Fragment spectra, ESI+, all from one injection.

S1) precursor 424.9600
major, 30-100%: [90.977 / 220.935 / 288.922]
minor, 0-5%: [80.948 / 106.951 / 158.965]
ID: Likely inorganic or metal-containing ion. Estimated probability 0.65. Eluted at 35 s.

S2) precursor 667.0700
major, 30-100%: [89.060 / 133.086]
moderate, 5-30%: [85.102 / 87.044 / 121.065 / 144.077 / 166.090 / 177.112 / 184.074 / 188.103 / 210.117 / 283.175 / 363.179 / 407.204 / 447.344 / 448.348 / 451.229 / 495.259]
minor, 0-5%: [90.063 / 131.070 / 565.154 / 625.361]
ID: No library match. Formula: undetermined. Fragments with one fitting formula: 144.077 C5H10N3O2+, 133.086 C6H13O3+, 89.060 C4H9O2+, 87.044 C4H7O2+, 85.102 C6H13+. Possible markers: 133.086 (polyethylene glycol unit), 89.060 (polyethylene glycol unit). Eluted at 614 s.

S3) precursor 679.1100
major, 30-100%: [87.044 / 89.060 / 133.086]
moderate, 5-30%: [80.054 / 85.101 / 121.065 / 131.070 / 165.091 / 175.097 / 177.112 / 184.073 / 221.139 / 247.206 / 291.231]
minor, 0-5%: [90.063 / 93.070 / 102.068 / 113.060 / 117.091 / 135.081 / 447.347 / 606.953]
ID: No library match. Formula candidates: C27H28NaO19+ (score 0.29, explains 87%); C24H27N2O21+ (score 0.14, explains 87%); C22H32O22P+ (score 0.08, explains 91%). Fragments with one fitting formula: 133.086 C6H13O3+, 131.070 C6H11O3+, 121.065 C8H9O+, 89.060 C4H9O2+, 87.044 C4H7O2+, 85.101 C6H13+. Possible markers: 133.086 (polyethylene glycol unit), 89.060 (polyethylene glycol unit). Eluted at 613 s.

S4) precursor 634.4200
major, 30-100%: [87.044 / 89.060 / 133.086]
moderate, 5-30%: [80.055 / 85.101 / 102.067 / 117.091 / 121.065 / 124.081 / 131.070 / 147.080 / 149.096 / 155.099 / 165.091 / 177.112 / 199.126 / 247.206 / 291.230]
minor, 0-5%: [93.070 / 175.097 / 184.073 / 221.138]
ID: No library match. Formula: undetermined. Fragments with one fitting formula: 149.096 C10H13O+, 133.086 C6H13O3+, 131.070 C6H11O3+, 121.065 C8H9O+, 117.091 C6H13O2+, 89.060 C4H9O2+, 87.044 C4H7O2+, 85.101 C6H13+. Possible markers: 133.086 (polyethylene glycol unit), 89.060 (polyethylene glycol unit). Eluted at 615 s.

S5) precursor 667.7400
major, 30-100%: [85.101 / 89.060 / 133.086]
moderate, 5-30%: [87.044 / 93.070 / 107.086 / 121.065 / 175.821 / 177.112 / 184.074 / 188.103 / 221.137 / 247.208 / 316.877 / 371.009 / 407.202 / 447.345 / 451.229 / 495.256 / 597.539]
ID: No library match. Formula: undetermined. Fragments with one fitting formula: 133.086 C6H13O3+, 121.065 C8H9O+, 107.086 C8H11+, 93.070 C7H9+, 89.060 C4H9O2+, 87.044 C4H7O2+, 85.101 C6H13+. Possible markers: 133.086 (polyethylene glycol unit), 89.060 (polyethylene glycol unit). Eluted at 614 s.

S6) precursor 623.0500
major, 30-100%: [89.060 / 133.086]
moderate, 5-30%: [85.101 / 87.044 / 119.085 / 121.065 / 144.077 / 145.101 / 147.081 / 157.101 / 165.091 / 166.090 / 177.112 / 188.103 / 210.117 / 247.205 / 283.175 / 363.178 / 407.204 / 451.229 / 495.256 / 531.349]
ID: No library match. Formula: undetermined. Fragments with one fitting formula: 165.091 C10H13O2+, 157.101 C12H13+, 145.101 C11H13+, 144.077 C5H10N3O2+, 133.086 C6H13O3+, 121.065 C8H9O+, 119.085 C9H11+, 89.060 C4H9O2+, 87.044 C4H7O2+, 85.101 C6H13+. Possible markers: 133.086 (polyethylene glycol unit), 89.060 (polyethylene glycol unit). Eluted at 615 s.

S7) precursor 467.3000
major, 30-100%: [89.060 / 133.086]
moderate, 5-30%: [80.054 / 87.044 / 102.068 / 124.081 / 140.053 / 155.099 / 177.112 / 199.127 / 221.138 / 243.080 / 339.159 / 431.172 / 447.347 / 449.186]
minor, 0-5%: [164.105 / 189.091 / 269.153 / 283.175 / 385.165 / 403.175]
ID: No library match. Formula candidates: C26H43O7+ (score 0.41, explains 60%). Fragments with one fitting formula: 133.086 C6H13O3+, 89.060 C4H9O2+, 87.044 C4H7O2+. Possible markers: 133.086 (polyethylene glycol unit), 89.060 (polyethylene glycol unit). Eluted at 320 s.

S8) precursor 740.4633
major, 30-100%: [89.060 [C4H9O2+] / 133.086 [C6H13O3+]]
moderate, 5-30%: [87.044 [C4H7O2+] / 131.070 [C6H11O3+] / 177.112 [C8H17O4+]]
minor, 0-5%: [107.070 / 117.092 / 175.097 [C8H15O4+] / 221.138 / 327.144 / 357.440 / 447.349 / 484.361 / 557.350 / 652.839 / 723.444]
ID: [M+NH4]+ of C32H66O17, probably HO-PEG16-OH, OCCOCCOCCOCCOCCOCCOCCOCCOCCOCCOCCOCCOCCOCCOCCOCCO. Class: Organooxygen compounds. Estimated probability 0.84. Eluted at 296 s.
Possible structures for C32H66O17 [M+NH4]+ (probability): 84% HO-PEG16-OH, OCCOCCOCCOCCOCCOCCOCCOCCOCCOCCOCCOCCOCCOCCOCCOCCO; 16% none of these

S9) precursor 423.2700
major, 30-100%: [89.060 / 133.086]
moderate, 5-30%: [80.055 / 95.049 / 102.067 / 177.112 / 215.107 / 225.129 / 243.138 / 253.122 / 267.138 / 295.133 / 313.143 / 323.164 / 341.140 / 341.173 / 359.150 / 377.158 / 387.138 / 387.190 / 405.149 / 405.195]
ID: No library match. Formula: undetermined. Fragments with one fitting formula: 133.086 C6H13O3+, 95.049 C6H7O+, 89.060 C4H9O2+. Possible markers: 133.086 (polyethylene glycol unit), 89.060 (polyethylene glycol unit). Eluted at 309 s.

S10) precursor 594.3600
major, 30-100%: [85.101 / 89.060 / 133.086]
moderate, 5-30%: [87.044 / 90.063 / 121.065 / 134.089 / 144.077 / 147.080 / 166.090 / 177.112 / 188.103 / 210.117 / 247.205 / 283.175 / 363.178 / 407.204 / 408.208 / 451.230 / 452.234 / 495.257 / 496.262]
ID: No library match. Formula: undetermined. Fragments with one fitting formula: 144.077 C5H10N3O2+, 133.086 C6H13O3+, 121.065 C8H9O+, 89.060 C4H9O2+, 87.044 C4H7O2+, 85.101 C6H13+. Possible markers: 133.086 (polyethylene glycol unit), 89.060 (polyethylene glycol unit). Eluted at 616 s.

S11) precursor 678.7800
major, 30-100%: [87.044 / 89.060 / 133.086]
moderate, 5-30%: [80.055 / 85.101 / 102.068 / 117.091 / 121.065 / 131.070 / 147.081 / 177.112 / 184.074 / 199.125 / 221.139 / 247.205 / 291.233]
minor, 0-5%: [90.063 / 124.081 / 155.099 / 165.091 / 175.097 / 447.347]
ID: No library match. Formula: undetermined. Fragments with one fitting formula: 133.086 C6H13O3+, 131.070 C6H11O3+, 121.065 C8H9O+, 117.091 C6H13O2+, 89.060 C4H9O2+, 87.044 C4H7O2+, 85.101 C6H13+. Possible markers: 133.086 (polyethylene glycol unit), 89.060 (polyethylene glycol unit). Eluted at 612 s.

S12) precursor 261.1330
major, 30-100%: [99.008 [C4H3O3+ loss of C8H18O3] / 109.101 [C8H13+ loss of C4H8O6] / 117.018 [C4H5O4+ loss of C8H16O2] / 119.086 [C9H11+ loss of C3H10O6] / 123.044 [C7H7O2+ loss of C5H14O4] / 131.086 [C10H11+ loss of C2H10O6] / 133.101 [C10H13+ loss of C2H8O6] / 145.101 [C11H13+ loss of CH8O6] / 159.081 [C11H11O+ loss of CH10O5] / 159.116 / 173.133 / 201.127 / 215.106 / 215.142 / 219.138 / 243.136]
moderate, 5-30%: [81.070 [C6H9+ loss of C6H12O6] / 157.101 / 173.096 / 187.112 / 197.132 / 243.100]
ID: Best ion formula, uncertain: C12H21O6+. This spectrum alone may not be enough to confirm it. Estimated probability 0.70. Eluted at 406 s.

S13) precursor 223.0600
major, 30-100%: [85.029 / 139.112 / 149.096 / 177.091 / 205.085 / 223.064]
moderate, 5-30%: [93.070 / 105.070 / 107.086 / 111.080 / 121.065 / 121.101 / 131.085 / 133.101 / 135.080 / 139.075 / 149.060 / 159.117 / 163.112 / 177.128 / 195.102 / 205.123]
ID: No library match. Formula: undetermined. Losses from the precursor: C2H2O3 to 149.060. Fragments with one fitting formula: 135.080 C9H11O+, 121.065 C8H9O+, 105.070 C8H9+, 93.070 C7H9+, 85.029 C4H5O2+. Eluted at 488 s.

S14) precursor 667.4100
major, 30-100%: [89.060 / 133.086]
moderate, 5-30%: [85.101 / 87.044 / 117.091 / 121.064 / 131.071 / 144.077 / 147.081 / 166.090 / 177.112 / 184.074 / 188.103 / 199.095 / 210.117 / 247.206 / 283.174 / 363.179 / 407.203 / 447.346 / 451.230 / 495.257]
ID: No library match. Formula: undetermined. Fragments with one fitting formula: 144.077 C5H10N3O2+, 133.086 C6H13O3+, 131.071 C6H11O3+, 117.091 C6H13O2+, 89.060 C4H9O2+, 87.044 C4H7O2+, 85.101 C6H13+. Possible markers: 133.086 (polyethylene glycol unit), 89.060 (polyethylene glycol unit). Eluted at 614 s.

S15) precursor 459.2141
major, 30-100%: [91.054 [C7H7+] / 98.984 [H4O4P+] / 105.070 [C8H9+] / 131.086 [C10H11+] / 133.101 [C10H13+] / 147.117 [C11H15+] / 155.010 [C3H8O5P+] / 171.117 [C13H15+] / 213.164 [C16H21+] / 231.175 [C16H23O+] / 305.211 [C19H29O3+ loss of C3H7O5P]]
moderate, 5-30%: [79.054 [C6H7+] / 81.070 [C6H9+] / 93.070 [C7H9+] / 95.085 [C7H11+] / 107.086 [C8H11+] / 119.086 [C9H11+] / 121.101 [C9H13+] / 145.101 [C11H13+] / 157.101 [C12H13+] / 185.132 [C14H17+] / 189.164 [C14H21+]]
ID: Tentatively the lipid LPG 16:4 (C22H37O9P, [M+H-H2O]+). Estimated probability 0.54. Eluted at 518 s.

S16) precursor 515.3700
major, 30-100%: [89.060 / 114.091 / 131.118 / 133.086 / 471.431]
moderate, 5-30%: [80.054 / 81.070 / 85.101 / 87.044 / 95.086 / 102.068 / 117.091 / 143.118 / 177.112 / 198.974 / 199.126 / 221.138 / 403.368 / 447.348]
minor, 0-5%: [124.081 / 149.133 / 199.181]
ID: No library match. Formula: undetermined. Fragments with one fitting formula: 143.118 C7H15N2O+, 133.086 C6H13O3+, 131.118 C6H15N2O+, 117.091 C6H13O2+, 114.091 C6H12NO+, 95.086 C7H11+, 89.060 C4H9O2+, 87.044 C4H7O2+, 85.101 C6H13+, 81.070 C6H9+. Possible markers: 133.086 (polyethylene glycol unit), 89.060 (polyethylene glycol unit). Eluted at 609 s.

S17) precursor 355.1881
major, 30-100%: [355.188 [C20H28NaO4+ (precursor)]]
moderate, 5-30%: [121.101 [C9H13+] / 147.117 [C11H15+] / 175.112 [C12H15O+ loss of C8H13NaO3] / 203.107 [C13H15O2+ loss of C7H13NaO2] / 235.134 [C14H19O3+ loss of C6H9NaO] / 263.128 [C15H19O4+ loss of C5H9Na] / 308.900]
minor, 0-5%: [105.070 [C8H9+] / 119.086 [C9H11+] / 133.101 [C10H13+] / 145.101 [C11H13+] / 207.139 / 218.869 / 249.111 [C14H17O4+ loss of C6H11Na] / 286.272 / 306.255 / 309.184 [C19H26NaO2+ loss of CH2O2] / 311.199 [C19H28NaO2+ loss of CO2] / 327.738 / 330.060 / 331.915]
ID: C20H28NaO4+; most likely C20H28O4 as [M+Na]+. No structure assigned. Estimated probability 0.87. Eluted at 581 s.
Possible structures for C20H28O4 [M+Na]+ (probability): 43% Carnosic acid, CC(C)c1cc2c(c(O)c1O)C1(C(=O)O)CCCC(C)(C)C1CC2; 57% none of these

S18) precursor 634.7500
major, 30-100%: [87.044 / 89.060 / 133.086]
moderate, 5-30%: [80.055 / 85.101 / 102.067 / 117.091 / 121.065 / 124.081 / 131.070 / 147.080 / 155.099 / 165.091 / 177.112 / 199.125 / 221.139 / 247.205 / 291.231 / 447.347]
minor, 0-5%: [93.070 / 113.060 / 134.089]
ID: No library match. Formula: undetermined. Fragments with one fitting formula: 133.086 C6H13O3+, 131.070 C6H11O3+, 121.065 C8H9O+, 117.091 C6H13O2+, 89.060 C4H9O2+, 87.044 C4H7O2+, 85.101 C6H13+. Possible markers: 133.086 (polyethylene glycol unit), 89.060 (polyethylene glycol unit). Eluted at 615 s.

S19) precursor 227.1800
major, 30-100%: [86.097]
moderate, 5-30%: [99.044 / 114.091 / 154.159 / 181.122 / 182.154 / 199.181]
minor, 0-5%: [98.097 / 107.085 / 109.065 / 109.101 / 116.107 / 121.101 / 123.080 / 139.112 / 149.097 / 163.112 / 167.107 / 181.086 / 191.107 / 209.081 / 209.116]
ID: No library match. Formula: undetermined. Eluted at 337 s.

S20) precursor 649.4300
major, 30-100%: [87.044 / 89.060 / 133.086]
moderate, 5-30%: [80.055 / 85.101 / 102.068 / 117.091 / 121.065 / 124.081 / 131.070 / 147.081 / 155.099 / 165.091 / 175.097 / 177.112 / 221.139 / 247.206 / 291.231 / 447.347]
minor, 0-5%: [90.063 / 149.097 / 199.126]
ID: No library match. Formula candidates: C37H61O9+ (score 0.73, explains 87%). Top candidate: [M+H]+ of C37H60O9. Under C37H61O9+: fragments: 447.347 C28H47O4+, 291.231 C19H31O2+, 247.206 C17H27O+, 175.097 C8H15O4+, 165.091 C10H13O2+, 147.081 C10H11O+, 131.070 C6H11O3+, 121.065 C8H9O+, 117.091 C6H13O2+, 87.044 C4H7O2+, 85.101 C6H13+. Eluted at 613 s.

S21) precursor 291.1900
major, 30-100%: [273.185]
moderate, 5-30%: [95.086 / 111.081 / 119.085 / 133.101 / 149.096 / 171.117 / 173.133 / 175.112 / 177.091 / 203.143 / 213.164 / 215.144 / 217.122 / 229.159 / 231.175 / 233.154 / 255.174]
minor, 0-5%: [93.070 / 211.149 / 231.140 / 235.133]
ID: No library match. Formula: undetermined. Fragments with one fitting formula: 173.133 C13H17+, 171.117 C13H15+, 133.101 C10H13+, 119.085 C9H11+, 111.081 C7H11O+, 95.086 C7H11+. Eluted at 545 s.

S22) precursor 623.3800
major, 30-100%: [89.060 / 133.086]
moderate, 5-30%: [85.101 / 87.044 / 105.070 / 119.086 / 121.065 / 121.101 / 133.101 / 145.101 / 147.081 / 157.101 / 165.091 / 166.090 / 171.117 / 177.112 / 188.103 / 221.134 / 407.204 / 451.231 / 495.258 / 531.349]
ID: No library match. Formula: undetermined. Fragments with one fitting formula: 171.117 C13H15+, 165.091 C10H13O2+, 157.101 C12H13+, 145.101 C11H13+, 133.101 C10H13+, 133.086 C6H13O3+, 121.101 C9H13+, 121.065 C8H9O+, 119.086 C9H11+, 105.070 C8H9+, 89.060 C4H9O2+, 87.044 C4H7O2+, 85.101 C6H13+. Possible markers: 133.086 (polyethylene glycol unit), 89.060 (polyethylene glycol unit). Eluted at 616 s.

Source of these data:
Source given for the study: environmental samples
Instrument: Q Exactive
Sample: extract: PPL solid-phase extraction, methanol elution; method: C18 reverse phase, positive ESI, Q Exactive; latitude and longitude as deposited: 34.85 N, 121.56 W; material: seawater dissolved organic matter
Study: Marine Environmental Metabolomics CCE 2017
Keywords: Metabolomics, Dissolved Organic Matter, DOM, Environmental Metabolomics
